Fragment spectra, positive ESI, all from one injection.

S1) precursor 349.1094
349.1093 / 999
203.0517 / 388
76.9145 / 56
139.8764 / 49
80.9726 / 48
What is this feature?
Best ion formula, uncertain: C12H22NaO10+. Retention time: 80 s.
Peaks: m/z 203.0517 C6H12NaO6+; m/z 349.1093 C12H22NaO10+ (precursor)
Chance of each structure for C12H22O10 [M+Na]+: Neohesperidose, CC1OC(OC2C(O)OC(CO)C(O)C2O)C(O)C(O)C1O: 0.30; not listed: 0.70

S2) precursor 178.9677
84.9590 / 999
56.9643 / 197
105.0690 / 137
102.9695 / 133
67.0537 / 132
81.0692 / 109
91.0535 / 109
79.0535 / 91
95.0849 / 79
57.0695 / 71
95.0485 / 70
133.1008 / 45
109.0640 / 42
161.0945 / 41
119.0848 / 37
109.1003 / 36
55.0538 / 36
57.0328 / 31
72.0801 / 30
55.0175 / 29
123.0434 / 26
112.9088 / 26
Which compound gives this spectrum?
No confident match or formula. Retention time: 95 s.

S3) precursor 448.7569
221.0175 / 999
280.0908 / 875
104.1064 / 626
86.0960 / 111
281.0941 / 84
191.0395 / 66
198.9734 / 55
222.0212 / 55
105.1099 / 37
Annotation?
Small ions: 104.1064 C5H14NO+, 86.0960 C5H12N+. Commonly read as 104.1064 (choline), though other structures fit. Retention time: 61 s.

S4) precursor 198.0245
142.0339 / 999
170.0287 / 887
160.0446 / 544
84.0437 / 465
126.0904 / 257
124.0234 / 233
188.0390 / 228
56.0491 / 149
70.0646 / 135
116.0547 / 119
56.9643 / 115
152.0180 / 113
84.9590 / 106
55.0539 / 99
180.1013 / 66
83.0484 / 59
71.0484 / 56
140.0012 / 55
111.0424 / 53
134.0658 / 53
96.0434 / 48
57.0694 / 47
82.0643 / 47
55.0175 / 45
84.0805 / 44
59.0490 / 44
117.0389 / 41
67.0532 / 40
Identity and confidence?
Neutral losses: CO to 170.0287, CH2O2 to 152.0180, C2H2O3 to 124.0234. Retention time: 152 s.

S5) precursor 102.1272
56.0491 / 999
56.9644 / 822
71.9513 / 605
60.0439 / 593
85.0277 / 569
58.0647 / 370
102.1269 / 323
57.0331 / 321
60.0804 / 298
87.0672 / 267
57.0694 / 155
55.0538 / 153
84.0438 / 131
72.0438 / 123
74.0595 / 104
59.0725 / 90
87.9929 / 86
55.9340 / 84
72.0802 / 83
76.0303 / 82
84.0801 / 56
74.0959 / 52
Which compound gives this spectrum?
Best ion formula, uncertain: C6H16N+. Much of the strong signal is not assigned to this ion. Retention time: 10 s.

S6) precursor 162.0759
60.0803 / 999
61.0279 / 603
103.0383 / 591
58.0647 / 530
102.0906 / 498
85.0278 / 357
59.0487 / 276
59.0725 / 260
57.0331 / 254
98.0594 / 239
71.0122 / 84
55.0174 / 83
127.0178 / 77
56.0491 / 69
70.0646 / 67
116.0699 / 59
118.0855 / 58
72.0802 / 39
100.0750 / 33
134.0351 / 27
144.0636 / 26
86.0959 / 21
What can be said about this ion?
C6H12NO4+; most likely C6H11NO4 as [M+H]+. No structure assigned. Retention time: 71 s.
Peaks: m/z 55.0174 C3H3O+; m/z 56.0491 C3H6N+; m/z 57.0331 C3H5O+; m/z 58.0647 C3H8N+; m/z 59.0487 C3H7O+; m/z 60.0803 C3H10N+; m/z 61.0279 C2H5O2+; m/z 70.0646 C4H8N+ loss of C2H4O4; m/z 71.0122 C3H3O2+ loss of C3H9NO2; m/z 85.0278 C4H5O2+ loss of C2H7NO2; m/z 98.0594 C5H8NO+ loss of CH2O2 + H2O; m/z 103.0383 C4H7O3+ loss of C2H5NO; m/z 116.0699 C5H10NO2+ loss of CH2O2; m/z 118.0855 C5H12NO2+ loss of CO2

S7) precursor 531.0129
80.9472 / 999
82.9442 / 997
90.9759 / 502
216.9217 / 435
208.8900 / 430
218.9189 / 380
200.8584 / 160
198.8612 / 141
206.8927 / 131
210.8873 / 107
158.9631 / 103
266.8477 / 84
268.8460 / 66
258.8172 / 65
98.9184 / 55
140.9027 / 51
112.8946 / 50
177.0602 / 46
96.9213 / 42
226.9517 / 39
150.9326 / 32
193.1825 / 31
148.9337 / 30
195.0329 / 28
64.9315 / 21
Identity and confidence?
Likely inorganic or metal-containing ion. Retention time: 57 s.

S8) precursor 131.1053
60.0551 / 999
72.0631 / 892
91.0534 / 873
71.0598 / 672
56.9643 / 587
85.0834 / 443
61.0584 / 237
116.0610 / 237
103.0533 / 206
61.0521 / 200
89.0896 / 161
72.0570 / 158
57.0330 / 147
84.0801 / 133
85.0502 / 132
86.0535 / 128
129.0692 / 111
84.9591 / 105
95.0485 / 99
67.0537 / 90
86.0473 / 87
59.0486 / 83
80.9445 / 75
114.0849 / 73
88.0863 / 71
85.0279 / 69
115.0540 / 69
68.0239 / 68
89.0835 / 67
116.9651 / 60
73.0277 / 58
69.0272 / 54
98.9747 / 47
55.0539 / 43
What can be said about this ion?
Small ions: 88.0863 C3H10N3+, 84.0801 C5H10N+, 73.0277 C3H5O2+, 71.0598 C3H7N2+, 59.0486 C3H7O+, 57.0330 C3H5O+. Retention time: 77 s.

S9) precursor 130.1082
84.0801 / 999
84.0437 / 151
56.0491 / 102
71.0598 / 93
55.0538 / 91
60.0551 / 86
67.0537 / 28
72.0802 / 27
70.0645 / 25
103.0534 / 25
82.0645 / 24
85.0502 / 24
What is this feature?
C4H12N5+; most likely C4H11N5 as [M+H]+. No structure assigned. Much of the strong signal is not assigned to this ion. Retention time: 121 s.

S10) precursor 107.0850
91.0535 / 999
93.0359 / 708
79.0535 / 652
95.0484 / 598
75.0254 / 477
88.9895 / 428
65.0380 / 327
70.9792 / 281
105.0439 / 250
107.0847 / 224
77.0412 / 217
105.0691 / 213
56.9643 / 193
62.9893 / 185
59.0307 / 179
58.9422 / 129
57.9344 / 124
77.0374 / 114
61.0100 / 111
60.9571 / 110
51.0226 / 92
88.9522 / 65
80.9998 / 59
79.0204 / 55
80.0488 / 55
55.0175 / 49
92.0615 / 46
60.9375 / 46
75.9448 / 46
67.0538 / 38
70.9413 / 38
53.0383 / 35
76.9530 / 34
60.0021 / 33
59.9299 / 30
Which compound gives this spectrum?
Composition C8H11+; not identified further. Possibly formed in the source. Much of the strong signal is not assigned to this ion. Retention time: 50 s.

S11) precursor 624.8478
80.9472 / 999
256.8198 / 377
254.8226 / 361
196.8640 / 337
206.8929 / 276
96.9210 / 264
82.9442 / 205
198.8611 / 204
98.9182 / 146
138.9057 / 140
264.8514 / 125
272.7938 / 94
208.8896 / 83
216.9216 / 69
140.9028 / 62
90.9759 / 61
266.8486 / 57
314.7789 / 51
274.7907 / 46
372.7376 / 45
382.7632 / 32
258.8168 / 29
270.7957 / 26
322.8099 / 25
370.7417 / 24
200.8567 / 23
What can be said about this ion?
Likely inorganic or metal-containing ion. Retention time: 58 s.

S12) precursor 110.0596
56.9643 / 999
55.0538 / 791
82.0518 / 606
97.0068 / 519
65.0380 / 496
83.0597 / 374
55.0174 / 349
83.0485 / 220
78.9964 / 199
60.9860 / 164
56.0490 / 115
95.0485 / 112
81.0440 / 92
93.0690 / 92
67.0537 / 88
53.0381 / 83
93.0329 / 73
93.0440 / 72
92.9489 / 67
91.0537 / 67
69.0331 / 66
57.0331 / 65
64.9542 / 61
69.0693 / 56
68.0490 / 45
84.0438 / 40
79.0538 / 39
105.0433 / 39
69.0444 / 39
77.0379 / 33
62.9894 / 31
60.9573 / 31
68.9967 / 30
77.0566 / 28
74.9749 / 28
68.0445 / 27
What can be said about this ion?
Composition C6H8NO+; not identified further. A better scan would help confirm this. Much of the strong signal is not assigned to this ion. Retention time: 24 s.

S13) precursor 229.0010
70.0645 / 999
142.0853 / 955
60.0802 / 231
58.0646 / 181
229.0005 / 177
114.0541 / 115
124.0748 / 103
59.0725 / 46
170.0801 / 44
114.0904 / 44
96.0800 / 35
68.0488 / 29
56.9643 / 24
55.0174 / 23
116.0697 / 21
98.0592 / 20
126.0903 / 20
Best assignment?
Unknown. Retention time: 120 s.

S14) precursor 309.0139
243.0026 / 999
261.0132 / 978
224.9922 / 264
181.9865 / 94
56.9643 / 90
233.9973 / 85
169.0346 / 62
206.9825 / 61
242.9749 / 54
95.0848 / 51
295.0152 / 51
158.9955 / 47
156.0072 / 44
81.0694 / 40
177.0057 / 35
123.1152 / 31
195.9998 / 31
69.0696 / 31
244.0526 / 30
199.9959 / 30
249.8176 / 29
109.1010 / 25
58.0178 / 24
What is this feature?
Small ions: 95.0848 C7H11+. Formula candidates: C9H11Cl2N4O4+, score 0.10. Retention time: 143 s.

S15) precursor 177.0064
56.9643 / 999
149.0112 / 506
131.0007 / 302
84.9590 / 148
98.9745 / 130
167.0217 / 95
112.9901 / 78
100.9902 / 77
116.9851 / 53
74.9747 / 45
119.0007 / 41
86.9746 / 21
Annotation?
Likely metal adduct ion. Retention time: 69 s.

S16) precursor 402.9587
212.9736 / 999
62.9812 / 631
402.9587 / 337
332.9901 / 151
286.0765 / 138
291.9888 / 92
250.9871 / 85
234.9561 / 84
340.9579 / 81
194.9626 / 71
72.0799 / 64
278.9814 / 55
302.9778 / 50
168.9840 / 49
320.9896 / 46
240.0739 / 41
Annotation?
Likely inorganic or metal-containing ion. Retention time: 95 s.

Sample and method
Species: Homo sapiens
Instrument: Orbitrap Fusion Lumos
Preparation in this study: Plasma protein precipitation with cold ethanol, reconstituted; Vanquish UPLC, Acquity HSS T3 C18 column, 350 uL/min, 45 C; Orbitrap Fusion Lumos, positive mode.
Extract: cold ethanol protein precipitation
Material: plasma (NIST RM 8231 suite)
Group: suite 1 material B
Method: C18 HSS T3, positive mode
Study: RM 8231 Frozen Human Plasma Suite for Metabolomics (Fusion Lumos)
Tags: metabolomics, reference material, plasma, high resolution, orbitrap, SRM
